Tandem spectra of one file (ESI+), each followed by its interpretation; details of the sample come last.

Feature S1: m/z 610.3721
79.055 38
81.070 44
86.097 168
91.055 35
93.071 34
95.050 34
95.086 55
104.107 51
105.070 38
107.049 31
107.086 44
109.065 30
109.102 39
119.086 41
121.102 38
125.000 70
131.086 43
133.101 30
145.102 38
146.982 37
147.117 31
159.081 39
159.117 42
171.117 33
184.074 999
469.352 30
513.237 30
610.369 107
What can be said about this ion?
A weak lead: PC 21:1;O2, C29H56NO10P, [M+H]+. (p = 0.58). Retention time: 10.3 min.
Assigned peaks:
81.070 = C6H9+
86.097 = C5H12N+
95.086 = C7H11+
104.107 = C5H14NO+
107.086 = C8H11+
119.086 = C9H11+
125.000 = C2H6O4P+
131.086 = C10H11+
159.117 = C12H15+
184.074 = C5H15NO4P+
610.369 = C29H57NO10P+ precursor

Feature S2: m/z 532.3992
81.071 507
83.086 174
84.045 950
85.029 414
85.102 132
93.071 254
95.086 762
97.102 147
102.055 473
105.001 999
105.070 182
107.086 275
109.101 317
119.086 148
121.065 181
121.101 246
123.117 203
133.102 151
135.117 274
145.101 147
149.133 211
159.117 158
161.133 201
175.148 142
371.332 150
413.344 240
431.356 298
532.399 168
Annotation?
Composition C32H54NO5+; not identified further. (p = 1.00). Retention time: 11.1 min.
Assigned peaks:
81.071 = C6H9+
83.086 = C6H11+
84.045 = C4H6NO+
85.029 = C4H5O2+
85.102 = C6H13+
93.071 = C7H9+
95.086 = C7H11+
97.102 = C7H13+
102.055 = C4H8NO2+
105.070 = C8H9+
107.086 = C8H11+
109.101 = C8H13+
119.086 = C9H11+
121.065 = C8H9O+
121.101 = C9H13+
123.117 = C9H15+
135.117 = C10H15+
149.133 = C11H17+
159.117 = C12H15+
161.133 = C12H17+
175.148 = C13H19+
371.332 = C26H43O+
431.356 = C31H45N+•
532.399 = C32H54NO5+ precursor

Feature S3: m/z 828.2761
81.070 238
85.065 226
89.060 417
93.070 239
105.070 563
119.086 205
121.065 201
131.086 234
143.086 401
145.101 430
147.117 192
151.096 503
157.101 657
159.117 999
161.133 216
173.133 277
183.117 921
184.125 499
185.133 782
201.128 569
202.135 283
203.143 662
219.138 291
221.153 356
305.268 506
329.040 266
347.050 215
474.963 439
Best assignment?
Fragments with one fitting formula: 173.133 C13H17+, 161.133 C12H17+, 159.117 C12H15+, 157.101 C12H13+, 143.086 C11H11+, 131.086 C10H11+, 121.065 C8H9O+, 119.086 C9H11+, 105.070 C8H9+, 93.070 C7H9+, 89.060 C4H9O2+, 85.065 C5H9O+, 81.070 C6H9+. Often a marker: 89.060 (polyethylene glycol unit); isomers are possible. Retention time: 11.2 min.

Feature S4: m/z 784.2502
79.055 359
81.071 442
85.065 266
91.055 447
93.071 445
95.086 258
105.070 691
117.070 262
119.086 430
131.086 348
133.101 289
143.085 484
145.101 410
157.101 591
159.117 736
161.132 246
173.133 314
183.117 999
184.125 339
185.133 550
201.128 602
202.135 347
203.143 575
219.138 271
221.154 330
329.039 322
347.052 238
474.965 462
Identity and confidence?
Fragments with one fitting formula: 173.133 C13H17+, 159.117 C12H15+, 157.101 C12H13+, 131.086 C10H11+, 119.086 C9H11+, 105.070 C8H9+, 95.086 C7H11+, 93.071 C7H9+, 91.055 C7H7+, 85.065 C5H9O+, 81.071 C6H9+, 79.055 C6H7+. Often a marker: 91.055 (benzyl or tropylium); isomers are possible. Retention time: 11.3 min.

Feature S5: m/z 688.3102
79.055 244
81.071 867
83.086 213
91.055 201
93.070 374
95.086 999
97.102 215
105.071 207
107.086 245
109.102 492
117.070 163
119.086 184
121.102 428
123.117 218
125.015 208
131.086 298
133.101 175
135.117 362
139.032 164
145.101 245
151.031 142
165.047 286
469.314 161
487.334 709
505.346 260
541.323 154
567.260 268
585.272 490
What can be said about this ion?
Fragments with one fitting formula: 135.117 C10H15+, 131.086 C10H11+, 123.117 C9H15+, 121.102 C9H13+, 119.086 C9H11+, 117.070 C9H9+, 109.102 C8H13+, 107.086 C8H11+, 105.071 C8H9+, 97.102 C7H13+, 95.086 C7H11+, 93.070 C7H9+, 91.055 C7H7+, 83.086 C6H11+, 81.071 C6H9+. Often a marker: 91.055 (benzyl or tropylium); isomers are possible. Tentative formulas, best first: C32H51NO13P+ 0.30. Retention time: 11.7 min.

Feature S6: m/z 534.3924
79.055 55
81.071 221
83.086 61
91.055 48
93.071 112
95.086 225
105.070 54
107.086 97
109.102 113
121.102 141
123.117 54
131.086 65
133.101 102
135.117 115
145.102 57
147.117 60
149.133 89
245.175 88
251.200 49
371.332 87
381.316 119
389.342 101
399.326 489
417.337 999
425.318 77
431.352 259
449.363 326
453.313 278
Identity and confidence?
Ion C29H57ClNO5+, likely [M+NH4]+ of C29H53ClO5; structure open. Retention time: 11.9 min.

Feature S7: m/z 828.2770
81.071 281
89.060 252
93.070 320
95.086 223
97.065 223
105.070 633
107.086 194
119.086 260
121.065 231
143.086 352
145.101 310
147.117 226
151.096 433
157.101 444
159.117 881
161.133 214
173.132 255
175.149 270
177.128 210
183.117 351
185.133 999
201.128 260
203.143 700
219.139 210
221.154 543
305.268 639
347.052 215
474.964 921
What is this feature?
Fragments with one fitting formula: 161.133 C12H17+, 159.117 C12H15+, 147.117 C11H15+, 143.086 C11H11+, 121.065 C8H9O+, 119.086 C9H11+, 107.086 C8H11+, 105.070 C8H9+, 97.065 C6H9O+, 95.086 C7H11+, 93.070 C7H9+, 89.060 C4H9O2+. Often a marker: 89.060 (polyethylene glycol unit); isomers are possible. Retention time: 11.9 min.

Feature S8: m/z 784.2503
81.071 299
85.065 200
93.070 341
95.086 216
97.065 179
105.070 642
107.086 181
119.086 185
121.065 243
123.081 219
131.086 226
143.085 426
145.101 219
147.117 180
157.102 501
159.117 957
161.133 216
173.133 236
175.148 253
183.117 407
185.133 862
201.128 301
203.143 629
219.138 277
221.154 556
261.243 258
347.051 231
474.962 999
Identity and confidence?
Fragments with one fitting formula: 173.133 C13H17+, 161.133 C12H17+, 157.102 C12H13+, 147.117 C11H15+, 131.086 C10H11+, 123.081 C8H11O+, 121.065 C8H9O+, 119.086 C9H11+, 107.086 C8H11+, 105.070 C8H9+, 97.065 C6H9O+, 95.086 C7H11+, 93.070 C7H9+, 85.065 C5H9O+, 81.071 C6H9+. Retention time: 12.3 min.

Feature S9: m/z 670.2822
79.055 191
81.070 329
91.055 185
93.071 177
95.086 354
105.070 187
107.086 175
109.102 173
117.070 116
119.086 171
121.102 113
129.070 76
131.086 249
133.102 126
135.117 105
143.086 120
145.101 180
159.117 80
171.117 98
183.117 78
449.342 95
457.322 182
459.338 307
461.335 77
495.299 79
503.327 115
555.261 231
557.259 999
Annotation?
Fragments with one fitting formula: 171.117 C13H15+, 159.117 C12H15+, 143.086 C11H11+, 135.117 C10H15+, 131.086 C10H11+, 129.070 C10H9+, 121.102 C9H13+, 119.086 C9H11+, 117.070 C9H9+, 109.102 C8H13+, 107.086 C8H11+, 105.070 C8H9+, 95.086 C7H11+, 93.071 C7H9+, 91.055 C7H7+, 81.070 C6H9+, 79.055 C6H7+. Often a marker: 91.055 (benzyl or tropylium); isomers are possible. Retention time: 12.7 min.

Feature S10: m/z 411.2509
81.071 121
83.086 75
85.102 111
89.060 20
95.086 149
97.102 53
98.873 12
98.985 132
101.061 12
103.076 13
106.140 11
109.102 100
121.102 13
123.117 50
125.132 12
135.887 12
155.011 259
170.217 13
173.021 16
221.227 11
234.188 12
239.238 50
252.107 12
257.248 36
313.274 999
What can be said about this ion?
Probably LPA 16:0, C19H39O7P, as [M+H]+. (p = 0.76). Retention time: 13.1 min.
Assigned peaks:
81.071 = C6H9+
83.086 = C6H11+
85.102 = C6H13+
95.086 = C7H11+
97.102 = C7H13+
98.985 = H4O4P+
109.102 = C8H13+
123.117 = C9H15+
155.011 = C3H8O5P+
239.238 = C16H31O+
313.274 = C19H37O3+ (H3PO4 lost)

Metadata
Source given for the study: environmental samples
MS platform: Q Exactive
Preparation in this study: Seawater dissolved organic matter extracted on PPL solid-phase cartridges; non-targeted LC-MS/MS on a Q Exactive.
Extract: PPL solid-phase extraction
Setting: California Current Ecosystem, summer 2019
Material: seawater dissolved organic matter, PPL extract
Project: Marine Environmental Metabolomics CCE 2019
